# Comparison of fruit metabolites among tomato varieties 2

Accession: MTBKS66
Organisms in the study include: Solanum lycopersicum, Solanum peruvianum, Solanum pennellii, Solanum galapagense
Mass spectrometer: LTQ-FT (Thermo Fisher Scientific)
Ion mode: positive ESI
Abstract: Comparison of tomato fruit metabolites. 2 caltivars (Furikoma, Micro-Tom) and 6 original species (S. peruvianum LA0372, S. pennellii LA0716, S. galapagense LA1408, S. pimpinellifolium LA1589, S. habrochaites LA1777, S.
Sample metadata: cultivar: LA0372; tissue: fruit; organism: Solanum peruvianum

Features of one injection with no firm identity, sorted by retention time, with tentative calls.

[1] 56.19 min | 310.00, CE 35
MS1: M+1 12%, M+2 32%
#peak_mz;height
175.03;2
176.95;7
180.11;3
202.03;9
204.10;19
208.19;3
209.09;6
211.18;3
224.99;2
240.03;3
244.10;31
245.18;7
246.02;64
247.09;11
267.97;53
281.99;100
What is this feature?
Likely inorganic or metal-containing ion. This scan alone may not settle the call.

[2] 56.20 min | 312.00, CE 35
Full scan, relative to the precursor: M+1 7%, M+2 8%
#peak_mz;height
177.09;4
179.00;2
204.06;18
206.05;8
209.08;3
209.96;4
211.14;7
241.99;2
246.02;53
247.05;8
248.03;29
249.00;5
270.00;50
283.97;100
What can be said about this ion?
Likely inorganic or metal-containing ion. This scan alone may not settle the call.

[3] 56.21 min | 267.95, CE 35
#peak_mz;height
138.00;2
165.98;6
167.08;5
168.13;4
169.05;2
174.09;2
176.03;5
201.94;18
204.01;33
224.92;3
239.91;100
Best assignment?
Likely inorganic or metal-containing ion.

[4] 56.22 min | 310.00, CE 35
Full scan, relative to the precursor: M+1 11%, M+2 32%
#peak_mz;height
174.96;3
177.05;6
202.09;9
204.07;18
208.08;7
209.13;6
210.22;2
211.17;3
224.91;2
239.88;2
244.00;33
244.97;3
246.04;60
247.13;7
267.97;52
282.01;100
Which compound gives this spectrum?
Likely inorganic or metal-containing ion. This scan alone may not settle the call.

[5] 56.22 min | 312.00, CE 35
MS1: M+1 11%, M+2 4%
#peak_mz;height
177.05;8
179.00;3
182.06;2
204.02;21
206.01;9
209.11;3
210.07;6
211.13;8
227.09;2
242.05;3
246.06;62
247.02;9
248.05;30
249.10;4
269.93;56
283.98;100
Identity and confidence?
Likely inorganic or metal-containing ion. This scan alone may not settle the call.

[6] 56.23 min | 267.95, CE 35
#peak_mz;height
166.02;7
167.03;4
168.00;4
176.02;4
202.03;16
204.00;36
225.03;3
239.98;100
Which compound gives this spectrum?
Likely inorganic or metal-containing ion. This scan alone may not settle the call.

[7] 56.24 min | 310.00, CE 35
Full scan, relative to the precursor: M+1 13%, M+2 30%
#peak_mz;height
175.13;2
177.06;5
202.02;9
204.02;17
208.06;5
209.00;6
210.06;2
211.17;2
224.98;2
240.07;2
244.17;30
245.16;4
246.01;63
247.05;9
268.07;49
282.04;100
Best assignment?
Likely inorganic or metal-containing ion. This scan alone may not settle the call.

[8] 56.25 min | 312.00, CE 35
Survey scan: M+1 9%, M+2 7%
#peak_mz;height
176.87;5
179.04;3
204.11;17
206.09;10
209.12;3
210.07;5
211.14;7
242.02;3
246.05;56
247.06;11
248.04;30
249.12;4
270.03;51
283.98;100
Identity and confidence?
Likely inorganic or metal-containing ion. This scan alone may not settle the call.

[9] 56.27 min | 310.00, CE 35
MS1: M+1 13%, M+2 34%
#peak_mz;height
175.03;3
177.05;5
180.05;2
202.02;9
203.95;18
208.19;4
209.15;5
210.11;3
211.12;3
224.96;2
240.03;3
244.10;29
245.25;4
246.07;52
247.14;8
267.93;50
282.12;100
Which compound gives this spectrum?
Likely inorganic or metal-containing ion. This scan alone may not settle the call.

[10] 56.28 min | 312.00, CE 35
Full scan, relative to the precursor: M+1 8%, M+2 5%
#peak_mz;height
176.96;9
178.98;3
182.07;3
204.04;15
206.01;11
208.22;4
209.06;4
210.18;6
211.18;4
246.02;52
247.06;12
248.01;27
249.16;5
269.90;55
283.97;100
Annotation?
Likely inorganic or metal-containing ion. This scan alone may not settle the call.

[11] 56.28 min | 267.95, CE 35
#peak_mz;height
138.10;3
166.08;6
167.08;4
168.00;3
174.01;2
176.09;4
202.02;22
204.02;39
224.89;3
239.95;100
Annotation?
Likely inorganic or metal-containing ion.

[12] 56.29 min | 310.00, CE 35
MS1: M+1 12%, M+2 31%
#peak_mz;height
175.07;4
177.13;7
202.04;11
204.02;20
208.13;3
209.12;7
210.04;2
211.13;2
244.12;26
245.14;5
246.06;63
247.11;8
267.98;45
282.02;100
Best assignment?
Likely inorganic or metal-containing ion. This scan alone may not settle the call.

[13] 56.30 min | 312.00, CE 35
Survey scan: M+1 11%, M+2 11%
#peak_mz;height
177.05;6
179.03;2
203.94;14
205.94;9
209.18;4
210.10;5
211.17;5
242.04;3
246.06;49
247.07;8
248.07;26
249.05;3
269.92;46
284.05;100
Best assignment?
Likely inorganic or metal-containing ion. This scan alone may not settle the call.

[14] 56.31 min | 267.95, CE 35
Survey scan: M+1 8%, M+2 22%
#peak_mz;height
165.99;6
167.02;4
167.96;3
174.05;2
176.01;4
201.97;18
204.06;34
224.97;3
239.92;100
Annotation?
Likely inorganic or metal-containing ion. This scan alone may not settle the call.

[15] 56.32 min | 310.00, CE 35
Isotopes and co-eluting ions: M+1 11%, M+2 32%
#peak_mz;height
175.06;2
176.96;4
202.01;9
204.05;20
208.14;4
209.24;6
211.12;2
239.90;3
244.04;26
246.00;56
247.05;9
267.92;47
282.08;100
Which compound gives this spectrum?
Likely inorganic or metal-containing ion. This scan alone may not settle the call.

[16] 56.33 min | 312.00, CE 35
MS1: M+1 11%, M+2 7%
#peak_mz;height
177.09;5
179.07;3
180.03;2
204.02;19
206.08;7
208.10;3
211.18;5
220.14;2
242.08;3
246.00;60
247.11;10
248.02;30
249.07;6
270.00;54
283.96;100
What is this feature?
Likely inorganic or metal-containing ion. This scan alone may not settle the call.

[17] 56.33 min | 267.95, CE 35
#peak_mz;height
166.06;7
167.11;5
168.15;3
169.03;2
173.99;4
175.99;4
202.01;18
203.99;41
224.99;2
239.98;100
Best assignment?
Likely inorganic or metal-containing ion. This scan alone may not settle the call.

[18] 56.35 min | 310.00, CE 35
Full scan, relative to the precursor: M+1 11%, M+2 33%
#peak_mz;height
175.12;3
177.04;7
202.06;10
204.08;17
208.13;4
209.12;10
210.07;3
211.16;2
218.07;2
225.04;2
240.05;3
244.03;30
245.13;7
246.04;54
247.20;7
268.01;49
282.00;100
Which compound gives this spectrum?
Likely inorganic or metal-containing ion. This scan alone may not settle the call.

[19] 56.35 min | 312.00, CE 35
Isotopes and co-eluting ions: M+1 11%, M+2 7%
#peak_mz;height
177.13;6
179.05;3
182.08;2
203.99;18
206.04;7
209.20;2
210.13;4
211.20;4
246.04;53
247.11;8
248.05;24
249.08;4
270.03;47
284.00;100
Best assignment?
Likely inorganic or metal-containing ion. This scan alone may not settle the call.

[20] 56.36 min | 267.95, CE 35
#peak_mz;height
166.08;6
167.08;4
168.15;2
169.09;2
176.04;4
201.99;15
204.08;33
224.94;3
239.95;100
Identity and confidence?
Likely inorganic or metal-containing ion. This scan alone may not settle the call.

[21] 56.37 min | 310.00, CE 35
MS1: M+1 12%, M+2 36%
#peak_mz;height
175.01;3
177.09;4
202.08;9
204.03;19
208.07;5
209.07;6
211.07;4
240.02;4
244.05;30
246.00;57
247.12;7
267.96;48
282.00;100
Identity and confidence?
Likely inorganic or metal-containing ion. This scan alone may not settle the call.

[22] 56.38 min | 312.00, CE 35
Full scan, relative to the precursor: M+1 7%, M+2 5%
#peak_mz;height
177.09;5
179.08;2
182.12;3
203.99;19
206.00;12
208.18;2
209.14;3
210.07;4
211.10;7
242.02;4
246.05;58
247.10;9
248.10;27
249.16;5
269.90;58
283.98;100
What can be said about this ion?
Likely inorganic or metal-containing ion. This scan alone may not settle the call.
